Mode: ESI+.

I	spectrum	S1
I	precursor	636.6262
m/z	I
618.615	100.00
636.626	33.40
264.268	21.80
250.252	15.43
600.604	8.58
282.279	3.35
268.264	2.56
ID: A weak lead: Cer 41:1;O2, C41H81NO3, [M+H]+. RT = 8.7 min.
Fragment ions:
  250.252 C17H32N+
  264.268 C18H34N+
  600.604 C41H78NO+ loss of 2 H2O
  618.615 C41H80NO2+ loss of H2O
  636.626 C41H82NO3+ precursor

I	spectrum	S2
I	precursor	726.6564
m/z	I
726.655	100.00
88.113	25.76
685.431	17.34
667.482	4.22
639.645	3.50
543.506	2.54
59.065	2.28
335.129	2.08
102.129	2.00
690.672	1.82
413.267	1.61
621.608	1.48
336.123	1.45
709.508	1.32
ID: Best ion formula, uncertain: C44H88NO6+. A better scan would help confirm this. RT = 8.8 min

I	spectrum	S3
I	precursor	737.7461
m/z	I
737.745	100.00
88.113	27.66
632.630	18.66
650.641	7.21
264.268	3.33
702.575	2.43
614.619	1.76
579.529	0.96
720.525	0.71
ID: Fragments with one fitting formula: 88.113 C5H14N+. Ranked ion formulas (unconfirmed): C47H97N2O3+ 0.33. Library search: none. RT = 8.9 min

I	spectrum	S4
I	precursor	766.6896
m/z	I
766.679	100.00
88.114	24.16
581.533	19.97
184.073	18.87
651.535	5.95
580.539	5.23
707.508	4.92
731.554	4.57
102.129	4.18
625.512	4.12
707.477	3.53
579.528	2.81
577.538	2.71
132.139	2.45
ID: Fragments with one fitting formula: 132.139 C7H18NO+. Formula: undetermined. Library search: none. RT = 8.9 min

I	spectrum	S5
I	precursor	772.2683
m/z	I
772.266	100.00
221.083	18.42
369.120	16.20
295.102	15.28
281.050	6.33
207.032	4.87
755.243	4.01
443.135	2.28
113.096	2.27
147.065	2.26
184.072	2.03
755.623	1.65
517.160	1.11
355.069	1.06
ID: Reads as siloxane background ion. RT = 9.0 min

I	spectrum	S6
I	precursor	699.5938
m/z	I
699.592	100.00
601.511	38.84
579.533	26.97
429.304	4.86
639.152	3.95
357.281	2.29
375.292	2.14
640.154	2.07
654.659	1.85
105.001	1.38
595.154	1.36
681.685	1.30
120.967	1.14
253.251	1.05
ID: Reads as inorganic or metal-containing ion. RT = 9.0 min

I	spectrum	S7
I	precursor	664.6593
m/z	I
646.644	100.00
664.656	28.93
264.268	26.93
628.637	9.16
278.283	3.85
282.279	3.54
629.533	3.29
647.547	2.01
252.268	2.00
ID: The ion is C43H86NO3+. RT = 9.1 min

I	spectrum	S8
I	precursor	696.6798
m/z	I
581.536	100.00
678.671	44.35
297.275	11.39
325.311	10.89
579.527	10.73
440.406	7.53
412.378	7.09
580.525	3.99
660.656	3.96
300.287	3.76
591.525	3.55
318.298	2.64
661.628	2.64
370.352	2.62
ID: The ion is C44H90NO4+. RT = 9.1 min

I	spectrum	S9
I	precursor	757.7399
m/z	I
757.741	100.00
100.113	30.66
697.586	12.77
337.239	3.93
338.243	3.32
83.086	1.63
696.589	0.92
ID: Fragments with one fitting formula: 100.113 C6H14N+, 83.086 C6H11+. Formula: undetermined. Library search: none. RT = 9.2 min

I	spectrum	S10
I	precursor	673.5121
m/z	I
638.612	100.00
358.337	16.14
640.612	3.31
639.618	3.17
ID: Reads as inorganic or metal-containing ion. A better scan would help confirm this. RT = 9.2 min

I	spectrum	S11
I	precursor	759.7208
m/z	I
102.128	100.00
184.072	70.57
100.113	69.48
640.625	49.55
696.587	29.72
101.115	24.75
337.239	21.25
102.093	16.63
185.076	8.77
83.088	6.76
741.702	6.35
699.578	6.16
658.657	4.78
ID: Fragments with one fitting formula: 102.128 C6H16N+, 100.113 C6H14N+. Formula: undetermined. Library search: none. RT = 9.2 min

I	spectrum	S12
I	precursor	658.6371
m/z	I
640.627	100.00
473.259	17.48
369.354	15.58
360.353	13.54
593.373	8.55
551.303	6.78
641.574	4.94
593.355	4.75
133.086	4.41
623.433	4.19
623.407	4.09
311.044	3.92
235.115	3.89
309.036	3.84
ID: Precursor loses H2O to 640.627. Ranked ion formulas (unconfirmed): C40H84NO5+ 0.33. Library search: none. RT = 9.4 min

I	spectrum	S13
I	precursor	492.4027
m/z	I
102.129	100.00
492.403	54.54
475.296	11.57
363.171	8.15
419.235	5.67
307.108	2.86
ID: Fragments with one fitting formula: 102.129 C6H16N+. Ranked ion formulas (unconfirmed): C30H54NO4+ 0.39. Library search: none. RT = 9.4 min

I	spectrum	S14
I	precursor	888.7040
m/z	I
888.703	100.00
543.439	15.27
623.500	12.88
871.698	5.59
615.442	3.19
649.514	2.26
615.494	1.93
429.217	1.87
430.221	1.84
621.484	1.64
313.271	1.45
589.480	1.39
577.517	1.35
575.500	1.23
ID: Best ion formula, uncertain: C57H94NO6+. RT = 9.5 min.
Fragment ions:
  430.221 C24H32NO6+
  543.439 C35H59O4+
  575.500 C37H67O4+
  577.517 C37H69O4+
  589.480 C37H65O5+
  615.442 C41H59O4+
  615.494 C39H67O5+
  621.484 C41H65O4+
  623.500 C41H67O4+
  649.514 C43H69O4+
  888.703 C57H94NO6+ precursor

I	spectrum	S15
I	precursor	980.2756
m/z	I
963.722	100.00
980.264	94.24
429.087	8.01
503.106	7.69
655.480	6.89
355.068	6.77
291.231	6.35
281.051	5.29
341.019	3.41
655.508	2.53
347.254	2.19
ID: Reads as siloxane background ion. A better scan would help confirm this. RT = 9.6 min

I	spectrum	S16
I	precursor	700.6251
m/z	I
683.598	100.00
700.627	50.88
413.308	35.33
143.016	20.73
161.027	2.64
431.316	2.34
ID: Tentatively octadecyl 3-(3-octadecoxy-3-oxopropyl)sulfanylpropanoate, CCCCCCCCCCCCCCCCCCOC(=O)CCSCCC(=O)OCCCCCCCCCCCCCCCCCC or a related isomer (C42H82O4S, [M+NH4]+). RT = 9.9 min.
Ranked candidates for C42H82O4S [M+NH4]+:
  octadecyl 3-(3-octadecoxy-3-oxopropyl)sulfanylpropanoate, CCCCCCCCCCCCCCCCCCOC(=O)CCSCCC(=O)OCCCCCCCCCCCCCCCCCC, p=0.52
  CC(C)CCCCCCCCCCCCCCCOC(=O)CCSCCC(=O)OCCCCCCCCCCCCCCCC(C)C, p=0.11
  none of these, p=0.37
Fragment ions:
  143.016 C6H7O2S+
  683.598 C42H83O4S+ loss of NH3
  700.627 C42H86NO4S+ precursor

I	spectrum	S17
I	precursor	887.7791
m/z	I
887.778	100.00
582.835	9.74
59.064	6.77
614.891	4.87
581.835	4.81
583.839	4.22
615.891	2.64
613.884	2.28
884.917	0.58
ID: The ion is C55H103N2O6+. Another ion of the same compound would help confirm this. RT = 10.1 min

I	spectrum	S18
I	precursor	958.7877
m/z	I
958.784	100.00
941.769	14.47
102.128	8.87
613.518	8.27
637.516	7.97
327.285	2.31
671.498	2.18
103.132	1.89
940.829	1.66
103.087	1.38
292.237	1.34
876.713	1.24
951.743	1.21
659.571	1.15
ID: Best ion formula, uncertain: C62H104NO6+. RT = 10.2 min.
Fragment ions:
  613.518 C40H69O4+
  637.516 C42H69O4+
  659.571 C46H75O2+
  671.498 C45H67O4+
  876.713 C56H94NO6+ loss of C6H10
  958.784 C62H104NO6+ precursor

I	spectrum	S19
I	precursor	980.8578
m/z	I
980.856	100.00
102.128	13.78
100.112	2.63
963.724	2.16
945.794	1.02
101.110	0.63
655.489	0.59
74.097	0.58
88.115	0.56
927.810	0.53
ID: Fragments with one fitting formula: 102.128 C6H16N+, 100.112 C6H14N+. Formula: undetermined. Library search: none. RT = 10.2 min

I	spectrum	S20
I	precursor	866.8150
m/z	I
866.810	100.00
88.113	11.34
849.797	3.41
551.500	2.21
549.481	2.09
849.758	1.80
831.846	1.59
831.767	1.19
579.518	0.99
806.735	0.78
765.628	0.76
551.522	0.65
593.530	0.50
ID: Best ion formula, uncertain: C54H108NO6+. Likely class: Glycerolipids. RT = 10.3 min.
Fragment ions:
  551.500 C35H67O4+
  849.797 C54H105O6+ loss of NH3
  866.810 C54H108NO6+ precursor

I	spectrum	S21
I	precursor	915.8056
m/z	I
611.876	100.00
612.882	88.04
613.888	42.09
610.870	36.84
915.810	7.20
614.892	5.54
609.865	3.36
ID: Best ion formula, uncertain: C57H107N2O6+. Another ion of the same compound would help confirm this. Some main peaks are unassigned, so the spectrum may be mixed. RT = 10.4 min

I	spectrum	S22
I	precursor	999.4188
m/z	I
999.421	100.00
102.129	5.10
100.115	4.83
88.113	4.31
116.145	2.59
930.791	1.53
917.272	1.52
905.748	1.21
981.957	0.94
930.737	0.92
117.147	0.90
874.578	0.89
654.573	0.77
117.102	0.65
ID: Fragments with one fitting formula: 117.102 C5H13N2O+, 102.129 C6H16N+, 88.113 C5H14N+. Formula: undetermined. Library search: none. RT = 10.5 min

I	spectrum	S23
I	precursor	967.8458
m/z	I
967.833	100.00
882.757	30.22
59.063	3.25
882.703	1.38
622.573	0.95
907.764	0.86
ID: Best ion formula, uncertain: C61H111N2O6+. Another ion of the same compound would help confirm this. RT = 10.5 min.
Fragment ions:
  882.757 C56H100NO6+ loss of C5H11N
  967.833 C61H111N2O6+ precursor

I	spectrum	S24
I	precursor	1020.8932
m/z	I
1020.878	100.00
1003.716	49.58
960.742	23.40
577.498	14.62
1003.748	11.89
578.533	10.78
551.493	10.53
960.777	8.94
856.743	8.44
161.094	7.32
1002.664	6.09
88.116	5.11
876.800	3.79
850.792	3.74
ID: Best ion formula, uncertain: C66H118NO6+. RT = 10.5 min

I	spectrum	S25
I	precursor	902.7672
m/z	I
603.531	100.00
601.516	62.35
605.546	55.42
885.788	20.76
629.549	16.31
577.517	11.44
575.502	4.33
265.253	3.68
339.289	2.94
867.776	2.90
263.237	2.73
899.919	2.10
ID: Best ion formula, uncertain: C54H105NNaO7+. Another ion of the same compound would help confirm this. RT = 10.6 min.
Fragment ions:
  601.516 C37H70NaO4+
  629.549 C39H74NaO4+

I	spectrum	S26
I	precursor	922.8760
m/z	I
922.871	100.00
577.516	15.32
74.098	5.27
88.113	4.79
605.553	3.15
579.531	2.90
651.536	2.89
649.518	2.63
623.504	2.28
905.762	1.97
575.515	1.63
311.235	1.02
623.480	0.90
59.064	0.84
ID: Best ion formula, uncertain: C58H116NO6+. RT = 10.8 min

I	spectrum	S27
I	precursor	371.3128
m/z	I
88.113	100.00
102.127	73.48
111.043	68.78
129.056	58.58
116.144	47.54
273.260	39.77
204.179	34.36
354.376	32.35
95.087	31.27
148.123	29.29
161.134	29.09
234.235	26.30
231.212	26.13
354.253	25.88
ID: Best ion formula, uncertain: C22H43O4+. This spectrum alone may not be enough to confirm it. RT = 10.8 min

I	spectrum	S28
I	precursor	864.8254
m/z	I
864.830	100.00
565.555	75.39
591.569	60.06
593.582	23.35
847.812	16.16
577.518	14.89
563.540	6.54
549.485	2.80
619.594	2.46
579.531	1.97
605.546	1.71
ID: Best ion formula, uncertain: C55H108NO5+. RT = 11.2 min

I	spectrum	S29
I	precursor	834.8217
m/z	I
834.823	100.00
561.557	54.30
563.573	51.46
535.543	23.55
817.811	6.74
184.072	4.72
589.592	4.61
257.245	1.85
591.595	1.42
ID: Best ion formula, uncertain: C54H108NO4+. RT = 11.3 min.
Fragment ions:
  535.543 C36H71O2+
  561.557 C38H73O2+
  563.573 C38H75O2+
  589.592 C40H77O2+
  834.823 C54H108NO4+ precursor

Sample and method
Source: Homo sapiens
Sample: clinical group: control (non-SIDS death); method: positive mode; material: postmortem serum
Project: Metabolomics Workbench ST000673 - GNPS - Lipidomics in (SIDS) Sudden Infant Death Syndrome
Keywords: Metabolomics Workbench, ST000673, MS analysis
MassIVE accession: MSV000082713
